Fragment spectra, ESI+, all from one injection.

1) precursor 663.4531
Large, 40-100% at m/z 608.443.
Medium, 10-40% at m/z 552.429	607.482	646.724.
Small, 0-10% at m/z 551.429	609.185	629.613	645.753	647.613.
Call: Composition C42H64O4P+; not identified further. This scan alone may not settle the call. Some main peaks are unassigned, so the spectrum may be mixed. Elutes at 2007 s.

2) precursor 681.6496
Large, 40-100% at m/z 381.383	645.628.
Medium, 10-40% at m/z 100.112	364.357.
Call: Tentatively CCCCCCC(O)CCCCCCCCCCC(=O)NCCCCCCNC(=O)CCCCCCCCCCC(O)CCCCCC or a related isomer (C42H84N2O4, [M+H]+). Likely class: Fatty Acyls. Elutes at 2007 s.
Peaks:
100.112 = C6H14N+
364.357 = C24H46NO+
381.383 = C24H49N2O+
645.628 = C42H81N2O2+ (loss of 2 H2O)
Ranked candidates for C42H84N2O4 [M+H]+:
0.58 CCCCCCC(O)CCCCCCCCCCC(=O)NCCCCCCNC(=O)CCCCCCCCCCC(O)CCCCCC
0.42 something else

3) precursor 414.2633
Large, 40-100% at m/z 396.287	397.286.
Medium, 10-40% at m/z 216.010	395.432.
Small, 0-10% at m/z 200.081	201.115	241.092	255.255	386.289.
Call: Composition C25H36NO4+; not identified further. This scan alone may not settle the call. Some main peaks are unassigned, so the spectrum may be mixed. Elutes at 2010 s.

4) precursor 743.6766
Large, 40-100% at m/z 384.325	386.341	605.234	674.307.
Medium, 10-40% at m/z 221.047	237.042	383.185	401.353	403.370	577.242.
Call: Best ion formula, uncertain: C49H88N2NaO+. This scan alone may not settle the call. Elutes at 2013 s.

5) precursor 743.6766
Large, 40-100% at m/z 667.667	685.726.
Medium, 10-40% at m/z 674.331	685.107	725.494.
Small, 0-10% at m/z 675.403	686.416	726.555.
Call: Best ion formula, uncertain: C49H88N2NaO+. This scan alone may not settle the call. Some main peaks are unassigned, so the spectrum may be mixed. Elutes at 2013 s.

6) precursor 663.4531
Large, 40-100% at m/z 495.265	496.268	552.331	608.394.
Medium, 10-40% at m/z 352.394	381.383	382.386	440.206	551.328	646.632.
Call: Composition C42H64O4P+; not identified further. Elutes at 2015 s.

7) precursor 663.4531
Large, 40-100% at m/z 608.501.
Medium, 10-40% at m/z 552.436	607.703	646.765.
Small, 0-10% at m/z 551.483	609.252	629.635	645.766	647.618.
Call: Composition C42H64O4P+; not identified further. This scan alone may not settle the call. Some main peaks are unassigned, so the spectrum may be mixed. Elutes at 2016 s.

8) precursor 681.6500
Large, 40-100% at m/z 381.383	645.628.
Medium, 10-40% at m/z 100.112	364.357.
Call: Tentatively CCCCCCC(O)CCCCCCCCCCC(=O)NCCCCCCNC(=O)CCCCCCCCCCC(O)CCCCCC or a related isomer (C42H84N2O4, [M+H]+). Likely class: Fatty Acyls. Elutes at 2017 s.
Peaks:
100.112 = C6H14N+
364.357 = C24H46NO+
381.383 = C24H49N2O+
645.628 = C42H81N2O2+ (loss of 2 H2O)
Ranked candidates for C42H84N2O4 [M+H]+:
0.58 CCCCCCC(O)CCCCCCCCCCC(=O)NCCCCCCNC(=O)CCCCCCCCCCC(O)CCCCCC
0.42 something else

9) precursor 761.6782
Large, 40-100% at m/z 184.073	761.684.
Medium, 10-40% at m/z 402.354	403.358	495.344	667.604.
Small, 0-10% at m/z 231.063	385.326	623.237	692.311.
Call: No confident match or formula. Elutes at 2019 s.

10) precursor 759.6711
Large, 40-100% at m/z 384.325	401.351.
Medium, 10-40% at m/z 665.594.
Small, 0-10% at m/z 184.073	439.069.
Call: Formula candidates: C44H92N2O5P+ (score 0.15, explains 93%). Elutes at 2021 s.

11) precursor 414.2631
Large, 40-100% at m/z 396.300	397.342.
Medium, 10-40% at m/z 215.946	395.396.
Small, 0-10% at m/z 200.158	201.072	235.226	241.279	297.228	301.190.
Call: Composition C25H36NO4+; not identified further. This scan alone may not settle the call. Some main peaks are unassigned, so the spectrum may be mixed. Elutes at 2022 s.

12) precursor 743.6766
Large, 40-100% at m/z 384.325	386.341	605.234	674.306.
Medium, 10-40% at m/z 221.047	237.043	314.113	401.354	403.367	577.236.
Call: Best ion formula, uncertain: C49H88N2NaO+. This scan alone may not settle the call. Elutes at 2024 s.

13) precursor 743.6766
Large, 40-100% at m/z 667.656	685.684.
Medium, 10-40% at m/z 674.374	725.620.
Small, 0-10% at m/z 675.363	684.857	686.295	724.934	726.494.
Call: Best ion formula, uncertain: C49H88N2NaO+. This scan alone may not settle the call. Some main peaks are unassigned, so the spectrum may be mixed. Elutes at 2024 s.

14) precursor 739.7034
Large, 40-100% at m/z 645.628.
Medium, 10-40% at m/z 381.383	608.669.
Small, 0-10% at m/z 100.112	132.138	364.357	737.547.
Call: Formula candidates: C49H91N2O2+ (score 0.61, explains 87%). Assuming C49H91N2O2+: fragments: 645.628 C42H81N2O2+, 608.669 C41H86NO+, 381.383 C24H49N2O+, 364.357 C24H46NO+, 100.112 C6H14N+. Elutes at 2025 s.

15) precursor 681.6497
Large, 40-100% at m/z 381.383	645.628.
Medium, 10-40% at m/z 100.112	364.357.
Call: Tentatively CCCCCCC(O)CCCCCCCCCCC(=O)NCCCCCCNC(=O)CCCCCCCCCCC(O)CCCCCC or a related isomer (C42H84N2O4, [M+H]+). Likely class: Fatty Acyls. Elutes at 2027 s.
Peaks:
100.112 = C6H14N+
364.357 = C24H46NO+
381.383 = C24H49N2O+
645.628 = C42H81N2O2+ (loss of 2 H2O)
Ranked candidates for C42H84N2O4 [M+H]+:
0.59 CCCCCCC(O)CCCCCCCCCCC(=O)NCCCCCCNC(=O)CCCCCCCCCCC(O)CCCCCC
0.41 something else

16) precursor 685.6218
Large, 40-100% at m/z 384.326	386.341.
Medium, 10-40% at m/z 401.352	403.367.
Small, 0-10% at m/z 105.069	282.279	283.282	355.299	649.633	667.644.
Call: Best ion formula, uncertain: C44H81N2O3+. Elutes at 2027 s.
Peaks:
105.069 = C8H9+
282.279 = C18H36NO+
355.299 = C25H39O+
384.326 = C26H42NO+
386.341 = C26H44NO+
401.352 = C26H45N2O+
403.367 = C26H47N2O+
Ranked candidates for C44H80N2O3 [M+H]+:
0.15 CCCCCCCCCCCCCCCCCC(=O)NCc1cccc(CNC(=O)CCCCCCCCCCC(O)CCCCCC)c1
0.04 CCCCCCCCCCCCCCCCCC(=O)NCc1ccc(CNC(=O)CCCCCCCCCCC(O)CCCCCC)cc1 (in silico)
0.81 something else

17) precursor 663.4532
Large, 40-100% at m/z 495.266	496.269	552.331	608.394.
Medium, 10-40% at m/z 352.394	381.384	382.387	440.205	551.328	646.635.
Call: Composition C42H64O4P+; not identified further. Elutes at 2028 s.

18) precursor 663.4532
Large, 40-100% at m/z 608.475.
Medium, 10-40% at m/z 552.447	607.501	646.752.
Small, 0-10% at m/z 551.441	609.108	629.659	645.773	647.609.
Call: Composition C42H64O4P+; not identified further. This scan alone may not settle the call. Elutes at 2028 s.

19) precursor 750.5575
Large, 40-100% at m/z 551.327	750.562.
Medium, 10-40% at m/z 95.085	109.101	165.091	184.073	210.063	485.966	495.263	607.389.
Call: By mass alone: 109.101 C8H13+, 95.085 C7H11+. Elutes at 2030 s.

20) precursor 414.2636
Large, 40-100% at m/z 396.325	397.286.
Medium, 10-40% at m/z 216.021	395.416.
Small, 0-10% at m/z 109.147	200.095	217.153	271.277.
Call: Composition C25H36NO4+; not identified further. This scan alone may not settle the call. Some main peaks are unassigned, so the spectrum may be mixed. Elutes at 2034 s.

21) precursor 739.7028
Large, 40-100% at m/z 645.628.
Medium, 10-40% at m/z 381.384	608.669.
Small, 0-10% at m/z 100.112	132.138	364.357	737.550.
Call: Formula candidates: C49H91N2O2+ (score 0.47, explains 84%). By mass alone: 100.112 C6H14N+. Elutes at 2037 s.

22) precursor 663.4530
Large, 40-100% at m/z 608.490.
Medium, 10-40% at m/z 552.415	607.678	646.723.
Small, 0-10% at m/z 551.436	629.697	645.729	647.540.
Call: Composition C42H64O4P+; not identified further. This scan alone may not settle the call. Some main peaks are unassigned, so the spectrum may be mixed. Elutes at 2039 s.

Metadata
Source given for the study: soil microbial community
Mass spectrometer: LTQ Orbitrap Velos Pro
Study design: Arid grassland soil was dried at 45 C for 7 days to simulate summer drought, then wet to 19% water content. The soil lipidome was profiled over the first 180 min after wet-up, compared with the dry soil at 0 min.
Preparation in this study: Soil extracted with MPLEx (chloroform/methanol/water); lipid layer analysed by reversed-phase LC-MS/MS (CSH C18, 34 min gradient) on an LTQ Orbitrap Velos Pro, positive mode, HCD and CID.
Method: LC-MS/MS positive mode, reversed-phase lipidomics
Time: 10 min after wet-up
Material: arid grassland soil
Treatment: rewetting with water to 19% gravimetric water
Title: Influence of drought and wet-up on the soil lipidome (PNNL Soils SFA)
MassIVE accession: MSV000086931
